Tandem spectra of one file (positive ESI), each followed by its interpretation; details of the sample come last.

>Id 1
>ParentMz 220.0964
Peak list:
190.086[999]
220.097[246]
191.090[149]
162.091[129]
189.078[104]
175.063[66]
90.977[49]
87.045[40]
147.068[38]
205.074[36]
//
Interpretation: Ion formula probably C12H14NO3+. Estimated probability 0.80. Energy setting: 35.
Peak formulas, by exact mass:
- m/z 162.091 C10H12NO+ (C2H2O2 lost)
- m/z 189.078 C11H11NO2+•
- m/z 190.086 C11H12NO2+ (CH2O lost)
- m/z 220.097 precursor

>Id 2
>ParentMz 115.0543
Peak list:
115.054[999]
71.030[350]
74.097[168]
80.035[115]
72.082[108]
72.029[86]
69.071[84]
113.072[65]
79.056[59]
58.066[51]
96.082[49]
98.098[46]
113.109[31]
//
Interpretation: Ion formula probably C9H7+. This ion alone may not settle the call. Energy setting: 35.

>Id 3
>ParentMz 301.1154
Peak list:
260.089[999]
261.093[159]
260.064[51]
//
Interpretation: Ion formula probably C14H18N2NaO4+. Estimated probability 0.78. Energy setting: 35.
Peak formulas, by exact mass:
- m/z 260.089 C12H15NNaO4+ (C2H3N lost)

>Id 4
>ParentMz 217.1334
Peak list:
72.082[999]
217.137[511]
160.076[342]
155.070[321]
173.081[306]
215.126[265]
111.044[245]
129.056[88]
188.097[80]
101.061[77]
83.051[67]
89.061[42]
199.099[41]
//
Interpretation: No formula scored well. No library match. Energy setting: 35.

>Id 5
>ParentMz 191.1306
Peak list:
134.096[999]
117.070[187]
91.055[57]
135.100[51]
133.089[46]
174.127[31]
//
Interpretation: By mass alone: 134.096 C9H12N+, 117.070 C9H9+. No formula scored well. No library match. Energy setting: 35.

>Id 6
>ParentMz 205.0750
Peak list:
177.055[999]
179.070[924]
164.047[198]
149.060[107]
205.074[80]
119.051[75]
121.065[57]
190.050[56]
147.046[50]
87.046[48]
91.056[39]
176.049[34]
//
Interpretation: Reads as calcium adduct ion (CaC8H16NONa+). Estimated probability 0.63. Energy setting: 35.

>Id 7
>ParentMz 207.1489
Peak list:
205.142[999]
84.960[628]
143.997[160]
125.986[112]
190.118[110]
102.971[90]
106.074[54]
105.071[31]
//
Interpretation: Ion formula probably C12H19N2O+. The call may need more than this one scan. Some main peaks are unassigned, so the spectrum may be mixed. Energy setting: 35.

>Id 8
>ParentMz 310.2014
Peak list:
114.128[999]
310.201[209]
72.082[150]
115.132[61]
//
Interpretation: Ion formula probably C17H28NO4+. Estimated probability 0.74. Energy setting: 35.
Peak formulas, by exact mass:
- m/z 72.082 C4H10N+
- m/z 114.128 C7H16N+ (C10H12O4 lost)
- m/z 310.201 precursor

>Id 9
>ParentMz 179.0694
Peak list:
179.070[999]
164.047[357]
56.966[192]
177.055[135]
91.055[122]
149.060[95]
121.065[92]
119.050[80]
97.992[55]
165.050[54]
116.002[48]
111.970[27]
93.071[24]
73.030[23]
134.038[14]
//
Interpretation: Likely formula C10H10O3 ([M+H]+, ion C10H11O3+). Estimated probability 0.85. Energy setting: 35.
Peak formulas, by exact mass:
- m/z 91.055 C7H7+ (C3H4O3 lost)
- m/z 119.050 C8H7O+ (C2H4O2 lost)
- m/z 121.065 C8H9O+ (C2H2O2 lost)
- m/z 149.060 C9H9O2+ (CH2O lost)
- m/z 164.047 C9H8O3+•
- m/z 179.070 precursor
Candidates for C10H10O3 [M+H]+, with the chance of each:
- 6-ethenyl-4-methoxy-1,3-benzodioxole, C=Cc1cc(OC)c2c(c1)OCO2, p=0.06
- 5,7-dimethoxy-1-benzofuran, COc1cc(OC)c2occc2c1, p=0.04
- other, p=0.90

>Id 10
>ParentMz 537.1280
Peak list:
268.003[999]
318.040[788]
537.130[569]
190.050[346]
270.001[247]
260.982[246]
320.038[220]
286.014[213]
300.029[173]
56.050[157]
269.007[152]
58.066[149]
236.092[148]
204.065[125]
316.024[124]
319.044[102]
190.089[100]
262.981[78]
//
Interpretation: Tentative formulas, best first: C22H25N4O10S+ 0.14. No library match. Energy setting: 35.

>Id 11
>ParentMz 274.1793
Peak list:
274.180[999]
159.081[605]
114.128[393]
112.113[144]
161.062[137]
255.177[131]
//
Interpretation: By mass alone: 114.128 C7H16N+. Tentative formulas, best first: C17H24NO2+ 0.28. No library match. Energy setting: 35.

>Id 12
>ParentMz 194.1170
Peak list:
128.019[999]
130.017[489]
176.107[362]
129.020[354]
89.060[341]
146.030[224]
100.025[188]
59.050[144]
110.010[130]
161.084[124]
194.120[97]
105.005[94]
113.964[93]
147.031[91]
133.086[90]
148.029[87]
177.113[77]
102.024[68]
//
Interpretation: Likely formula C11H15NO2 ([M+H]+, ion C11H16NO2+). Some main peaks are unassigned, so the spectrum may be mixed. Energy setting: 35.

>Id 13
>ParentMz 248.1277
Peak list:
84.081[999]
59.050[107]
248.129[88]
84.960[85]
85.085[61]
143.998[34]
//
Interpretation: Ion formula probably C14H18NO3+. Estimated probability 0.65. Energy setting: 35.
Peak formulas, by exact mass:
- m/z 59.050 C3H7O+ (C11H11NO2 lost)
- m/z 84.081 C5H10N+ (C9H8O3 lost)
- m/z 248.129 precursor

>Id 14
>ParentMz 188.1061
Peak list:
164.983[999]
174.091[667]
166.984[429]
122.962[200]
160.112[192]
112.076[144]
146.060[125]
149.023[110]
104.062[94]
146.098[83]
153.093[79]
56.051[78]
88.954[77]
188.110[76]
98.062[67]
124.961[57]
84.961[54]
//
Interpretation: Mass differences fit CO to 160.112, C3H6 to 146.060. By mass alone: 160.112 C11H14N+, 112.076 C6H10NO+. No formula scored well. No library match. Energy setting: 35.

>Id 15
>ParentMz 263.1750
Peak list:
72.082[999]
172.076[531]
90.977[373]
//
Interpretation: Tentatively Mepindolol, Cc1cc2c(OCC(O)CNC(C)C)cccc2[nH]1 (C15H22N2O2, [M+H]+). Estimated probability 0.56. Energy setting: 35.
Peak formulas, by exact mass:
- m/z 72.082 C4H10N+ (C11H13NO2 lost)
Candidates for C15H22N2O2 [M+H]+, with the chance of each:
- Mepindolol, Cc1cc2c(OCC(O)CNC(C)C)cccc2[nH]1, p=0.56
- Alprenoxime, C=CCc1ccccc1OCC(CNC(C)C)=NO, p=0.04
- other, p=0.40

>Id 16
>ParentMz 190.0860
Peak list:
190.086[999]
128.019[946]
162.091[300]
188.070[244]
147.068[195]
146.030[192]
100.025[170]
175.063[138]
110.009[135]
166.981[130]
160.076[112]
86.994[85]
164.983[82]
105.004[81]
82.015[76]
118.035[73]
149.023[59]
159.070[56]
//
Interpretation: Likely formula C11H11NO2 ([M+H]+, ion C11H12NO2+). Energy setting: 35.

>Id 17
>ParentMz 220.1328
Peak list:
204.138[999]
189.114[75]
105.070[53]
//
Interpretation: Ion formula C13H18NO2+; adduct and structure open. Energy setting: 35.

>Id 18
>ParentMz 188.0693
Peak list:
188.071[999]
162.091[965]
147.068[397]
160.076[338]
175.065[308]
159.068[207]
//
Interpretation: Ion formula probably C11H10NO2+. Energy setting: 35.

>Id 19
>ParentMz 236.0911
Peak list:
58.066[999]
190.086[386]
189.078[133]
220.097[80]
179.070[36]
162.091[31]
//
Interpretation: Ion formula probably C12H14NO4+. Estimated probability 0.80. Energy setting: 35.
Peak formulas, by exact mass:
- m/z 58.066 C3H8N+ (C9H6O4 lost)
- m/z 189.078 C11H11NO2+•
- m/z 190.086 C11H12NO2+ (CH2O2 lost)

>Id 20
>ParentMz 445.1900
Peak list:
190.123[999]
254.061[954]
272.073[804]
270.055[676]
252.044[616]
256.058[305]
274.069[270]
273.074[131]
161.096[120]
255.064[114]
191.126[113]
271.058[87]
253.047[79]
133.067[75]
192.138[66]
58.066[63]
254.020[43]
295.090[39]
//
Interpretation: Tentative formulas, best first: C22H29N4O4S+ 0.59. Top candidate: [M+H]+ of C22H28N4O4S. If C22H29N4O4S+: fragment formulas: 270.055 C10H12N3O4S+, 252.044 C10H10N3O3S+, 192.138 C12H18NO+, 190.123 C12H16NO+, 161.096 C11H13O+. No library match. Energy setting: 35.

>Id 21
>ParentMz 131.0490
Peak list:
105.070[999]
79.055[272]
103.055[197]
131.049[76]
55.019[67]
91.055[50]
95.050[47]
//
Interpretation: Ion formula C9H7O+; adduct and structure open. Some main peaks are unassigned, so the spectrum may be mixed. Energy setting: 35.

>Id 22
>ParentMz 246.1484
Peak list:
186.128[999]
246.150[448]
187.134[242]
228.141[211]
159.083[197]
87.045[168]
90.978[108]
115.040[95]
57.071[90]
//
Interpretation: Ion formula probably C15H20NO2+. Estimated probability 0.60. Energy setting: 35.
Peak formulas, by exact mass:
- m/z 186.128 C13H16N+ (C2H4O2 lost)
- m/z 246.150 precursor
Candidates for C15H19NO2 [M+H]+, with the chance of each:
- 3-(1-butylindol-3-yl)propanoic acid, CCCCn1cc(CCC(=O)O)c2ccccc21, p=0.10
- other, p=0.90

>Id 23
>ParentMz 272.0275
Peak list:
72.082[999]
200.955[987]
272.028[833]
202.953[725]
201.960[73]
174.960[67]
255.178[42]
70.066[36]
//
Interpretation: Likely inorganic or metal-containing ion. Estimated probability 0.80. Energy setting: 35.

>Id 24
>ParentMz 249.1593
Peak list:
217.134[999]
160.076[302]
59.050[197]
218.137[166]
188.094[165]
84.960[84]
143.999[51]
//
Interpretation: Likely formula C14H20N2O2 ([M+H]+, ion C14H21N2O2+). Estimated probability 0.79. Energy setting: 35.
Peak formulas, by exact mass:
- m/z 59.050 C3H7O+ (C11H14N2O lost)
- m/z 160.076 C10H10NO+ (C4H11NO lost)
- m/z 188.094 C11H12N2O+•
- m/z 217.134 C13H17N2O+ (CH4O lost)

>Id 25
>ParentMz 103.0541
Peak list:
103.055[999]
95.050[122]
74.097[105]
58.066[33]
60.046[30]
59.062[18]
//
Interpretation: Ion formula probably C8H7+. Possibly formed in the source. Energy setting: 35.
